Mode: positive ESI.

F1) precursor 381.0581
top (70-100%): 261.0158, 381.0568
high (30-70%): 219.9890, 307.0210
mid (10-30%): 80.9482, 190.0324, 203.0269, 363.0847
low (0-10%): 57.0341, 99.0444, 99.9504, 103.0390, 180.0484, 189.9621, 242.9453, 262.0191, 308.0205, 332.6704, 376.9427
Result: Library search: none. No confident formula. By mass alone: 103.0390 C4H7O3+, 99.0444 C5H7O2+, 57.0341 C3H5O+. RT 264 s.

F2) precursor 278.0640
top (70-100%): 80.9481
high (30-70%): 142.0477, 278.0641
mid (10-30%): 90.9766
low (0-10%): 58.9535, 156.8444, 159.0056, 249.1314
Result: Composition C11H13NNaO6+; not identified further. This ion alone may not settle the call. Much of the strong signal is not assigned to this ion. RT 141 s.

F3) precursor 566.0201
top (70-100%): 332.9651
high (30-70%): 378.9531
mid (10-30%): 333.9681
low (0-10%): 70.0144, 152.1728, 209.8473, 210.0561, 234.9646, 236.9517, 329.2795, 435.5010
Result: Likely inorganic or metal-containing ion. (p = 0.65). RT 283 s.

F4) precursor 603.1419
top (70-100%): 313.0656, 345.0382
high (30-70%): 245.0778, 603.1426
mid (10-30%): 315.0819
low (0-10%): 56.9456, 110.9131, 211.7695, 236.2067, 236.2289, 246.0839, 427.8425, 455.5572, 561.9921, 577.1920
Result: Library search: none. No confident formula. RT 147 s.

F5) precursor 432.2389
top (70-100%): 105.0700 [C8H9+]
high (30-70%): 121.0649 [C8H9O+]
mid (10-30%): 80.9483, 89.0599, 133.0862
low (0-10%): 51.0308, 82.9447, 112.0606, 134.9773, 177.0085, 267.1223 [C14H19O5+], 318.1818
Result: C24H34NO6+; most likely C24H30O6 as [M+NH4]+. No structure assigned. (p = 0.71). RT 156 s.
Chance of each structure for C24H30O6 [M+NH4]+: Cc1ccc(C2OC3COC(c4ccc(C(C)C)cc4)OC3C(C(O)CO)O2)cc1 (in silico): 0.11 | not listed: 0.89

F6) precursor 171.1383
top (70-100%): 71.0496 [C4H7O+]
high (30-70%): 72.0448, 89.0711
mid (10-30%): 67.0547 [C5H7+], 83.0860 [C6H11+], 85.0649 [C5H9O+], 93.0700 [C7H9+], 107.0858 [C8H11+], 135.1169 [C10H15+], 144.0813, 171.1373 [C10H19O2+ (precursor)]
low (0-10%): 55.0548 [C4H7+], 69.0703 [C5H9+], 79.0545 [C6H7+], 81.0701 [C6H9+], 97.0649 [C6H9O+], 109.1018 [C8H13+], 148.9771, 153.1272 [C10H17O+]
Result: Likely the lipid FA 10:1 (C10H18O2, [M+H]+). (p = 0.79). RT 146 s.

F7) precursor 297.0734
top (70-100%): 190.0324 [C10H8NOS+]
high (30-70%): 297.0738 [C13H17N2O2S2+ (precursor)]
mid (10-30%): 144.0482 [C6H10NOS+], 232.9294
low (0-10%): 80.9484, 82.9450, 173.0717 [C10H9N2O+], 178.0353 [C6H12NOS2+], 191.0357, 193.0363 [C7H13O2S2+], 207.0594 [C10H11N2OS+], 249.2919, 250.9390, 251.0849 [C12H15N2O2S+]
Result: [M+H]+ of C13H16N2O2S2, probably OCC1CSC(C2CSC(c3ccccc3O)=N2)N1. Likely class: Phenols. (p = 0.75). RT 237 s.
Chance of each structure for C13H16N2O2S2 [M+H]+: OCC1CSC(C2CSC(c3ccccc3O)=N2)N1: 0.75 | not listed: 0.25

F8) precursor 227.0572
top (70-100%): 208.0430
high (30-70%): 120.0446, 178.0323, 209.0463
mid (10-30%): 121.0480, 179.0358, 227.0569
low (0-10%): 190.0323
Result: C10H12NO3S+; most likely C10H11NO3S as [M+H]+. No structure assigned. What was isolated is the M+1 isotope of that ion. (p = 0.89). RT 202 s.

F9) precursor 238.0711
top (70-100%): 238.0716 [C11H12NO5+ (precursor)]
mid (10-30%): 84.9599, 150.0556 [C8H8NO2+], 178.0501 [C9H8NO3+]
low (0-10%): 123.0442 [C7H7O2+], 134.1787, 235.0483
Result: C11H12NO5+; most likely C11H11NO5 as [M+H]+. No structure assigned. Likely class: Carboxylic acids and derivatives. (p = 0.88). RT 243 s.
Chance of each structure for C11H11NO5 [M+H]+: COC(=O)C1COC(c2cccc(O)c2O)=N1 (in silico): 0.10 | COC(=O)C1COC(c2ccc(O)cc2O)=N1 (in silico): 0.03 | not listed: 0.87

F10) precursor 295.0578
top (70-100%): 190.0325 [C10H8NOS+], 295.0578 [C13H15N2O2S2+ (precursor)]
mid (10-30%): 70.9956 [C3H3S+], 80.9484, 142.0322 [C6H8NOS+]
low (0-10%): 84.9598, 96.9219, 114.0377 [C5H8NS+], 173.0714 [C10H9N2O+], 191.0362, 203.1807
Result: Tentative composition C13H15N2O2S2+. May be an in-source fragment. (p = 0.59). RT 245 s.

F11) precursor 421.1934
top (70-100%): 116.0709 [C5H10NO2+], 133.0974 [C5H13N2O2+]
high (30-70%): 56.0502 [C3H6N+], 168.0662 [C8H10NO3+], 193.0613 [C9H9N2O3+], 201.0874 [C8H13N2O4+], 211.0721 [C9H11N2O4+], 243.0984 [C10H15N2O5+], 343.1638, 403.1836 [C16H27N4O8+]
mid (10-30%): 73.0765 [C3H9N2+], 100.0762 [C5H10NO+], 178.0502 [C9H8NO3+], 183.0771 [C8H11N2O3+], 229.0823 [C9H13N2O5+], 361.1723 [C14H25N4O7+]
low (0-10%): 80.9481, 105.9418, 115.0868 [C5H11N2O+], 141.9677, 261.1087 [C10H17N2O6+], 325.1523 [C14H21N4O5+]
Result: [M+H]+ of C16H28N4O9, probably Schizokinen, CC(=O)N(O)CCCNC(=O)CC(O)(CC(=O)NCCCN(O)C(C)=O)C(=O)O. (p = 0.89). RT 59 s.
Chance of each structure for C16H28N4O9 [M+H]+: Schizokinen, CC(=O)N(O)CCCNC(=O)CC(O)(CC(=O)NCCCN(O)C(C)=O)C(=O)O: 0.89 | not listed: 0.11

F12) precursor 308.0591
top (70-100%): 290.0486 [C14H12NO4S+]
high (30-70%): 73.0110 [C3H5S+], 80.9482
mid (10-30%): 82.9453, 218.0457 [C11H8NO4+], 272.0382 [C14H10NO3S+], 308.0591 [C14H14NO5S+ (precursor)]
low (0-10%): 131.8914, 200.9679, 291.0502
Result: Tentative composition C14H14NO5S+. (p = 0.72). RT 228 s.

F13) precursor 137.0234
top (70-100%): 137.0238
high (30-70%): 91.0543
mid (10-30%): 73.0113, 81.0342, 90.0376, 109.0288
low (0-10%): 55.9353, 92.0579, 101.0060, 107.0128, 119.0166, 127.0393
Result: Composition C7H5O3+; not identified further. RT 142 s.

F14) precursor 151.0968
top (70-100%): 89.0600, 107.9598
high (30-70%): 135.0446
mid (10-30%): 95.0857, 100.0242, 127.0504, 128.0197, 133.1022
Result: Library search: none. No confident formula. By mass alone: 89.0600 C4H9O2+. Often a marker: 89.0600 (polyethylene glycol unit); isomers are possible. RT 24 s.

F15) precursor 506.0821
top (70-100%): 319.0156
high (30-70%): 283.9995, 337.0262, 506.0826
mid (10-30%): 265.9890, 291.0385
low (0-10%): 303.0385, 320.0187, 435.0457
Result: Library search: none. Candidate ion formulas, none certain: C23H21N3NaO5S2+ 0.13. RT 218 s.

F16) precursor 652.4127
top (70-100%): 89.0600 [C4H9O2+]
high (30-70%): 133.0862 [C6H13O3+]
mid (10-30%): 177.1130 [C8H17O4+]
low (0-10%): 68.0244, 87.0443 [C4H7O2+], 114.1008, 131.0702 [C6H11O3+], 629.3889
Result: [M+NH4]+ of C28H58O15, probably HO-PEG14-OH, OCCOCCOCCOCCOCCOCCOCCOCCOCCOCCOCCOCCOCCOCCO. Likely class: Organooxygen compounds. (p = 0.85). RT 189 s.
Chance of each structure for C28H58O15 [M+NH4]+: HO-PEG14-OH, OCCOCCOCCOCCOCCOCCOCCOCCOCCOCCOCCOCCOCCOCCO: 0.85 | not listed: 0.15

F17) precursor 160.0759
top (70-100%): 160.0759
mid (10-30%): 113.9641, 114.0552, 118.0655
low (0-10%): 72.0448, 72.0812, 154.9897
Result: C10H10NO+; most likely C10H9NO as [M+H]+. No structure assigned. RT 170 s.

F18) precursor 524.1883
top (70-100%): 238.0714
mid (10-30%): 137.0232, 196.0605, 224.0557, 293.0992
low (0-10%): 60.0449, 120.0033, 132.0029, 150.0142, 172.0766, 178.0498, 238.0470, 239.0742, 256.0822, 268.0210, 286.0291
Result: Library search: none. No confident formula. By mass alone: 137.0232 C7H5O3+, 60.0449 C2H6NO+. RT 209 s.

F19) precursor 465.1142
top (70-100%): 224.0557 [C10H10NO5+]
mid (10-30%): 60.0448 [C2H6NO+], 137.0237 [C7H5O3+], 178.0507 [C9H8NO3+], 196.0609 [C9H10NO4+]
low (0-10%): 148.9091, 198.1172, 225.0600, 251.2507, 275.2898, 351.3848, 397.7505
Result: [M+H]+ of C20H20N2O11; a weak lead is 2,3-dihydroxy-N-benzoylserine dimer, O=C(NC(COC(=O)C(CO)NC(=O)c1cccc(O)c1O)C(=O)O)c1cccc(O)c1O or something close to it. (p = 0.52). RT 182 s.
Chance of each structure for C20H20N2O11 [M+H]+: 2,3-dihydroxy-N-benzoylserine dimer, O=C(NC(COC(=O)C(CO)NC(=O)c1cccc(O)c1O)C(=O)O)c1cccc(O)c1O: 0.42 | not listed: 0.58

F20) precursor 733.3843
top (70-100%): 86.0603 [C4H8NO+], 131.0818 [C5H11N2O2+]
high (30-70%): 127.0867 [C6H11N2O+], 128.0707 [C6H10NO2+], 173.0919 [C7H13N2O3+], 188.1026 [C7H14N3O3+]
mid (10-30%): 70.0656 [C4H8N+], 91.8679, 113.0711 [C5H9N2O+], 145.0975 [C6H13N2O2+], 157.0609 [C6H9N2O3+], 214.0828 [C8H12N3O4+], 230.1146, 285.1575 [C13H17N8+], 287.1361, 344.1569, 688.3289 [C27H46N9O12+]
low (0-10%): 114.0553 [C5H8NO2+], 143.0811 [C6H11N2O2+], 245.1244 [C9H17N4O4+], 345.1752, 516.2399
Result: C29H53N10O12+; most likely C29H52N10O12 as [M+H]+. No structure assigned. (p = 0.87). RT 122 s.

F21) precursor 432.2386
top (70-100%): 105.0701 [C8H9+]
mid (10-30%): 80.9484, 121.0650 [C8H9O+]
low (0-10%): 69.0340 [C4H5O+], 82.9452, 129.0551 [C6H9O3+], 147.0648 [C6H11O4+], 166.9155, 261.7173, 387.1828
Result: Tentative composition C24H34NO6+. (p = 0.85). RT 233 s.

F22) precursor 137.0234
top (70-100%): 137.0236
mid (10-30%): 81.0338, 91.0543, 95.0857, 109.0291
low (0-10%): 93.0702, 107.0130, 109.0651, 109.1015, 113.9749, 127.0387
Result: Composition C7H5O3+; not identified further. May be an in-source fragment. RT 211 s.

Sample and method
Mass spectrometer: Q Exactive
Study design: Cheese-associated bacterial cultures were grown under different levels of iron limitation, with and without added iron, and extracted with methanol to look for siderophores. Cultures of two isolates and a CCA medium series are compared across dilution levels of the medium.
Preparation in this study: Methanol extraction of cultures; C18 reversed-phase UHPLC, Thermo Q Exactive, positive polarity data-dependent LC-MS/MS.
Run details: treatment: iron added; run type: standard
Project: Cheese culture extracts 20190516
Keywords: cheese, bacteria, siderophore
MassIVE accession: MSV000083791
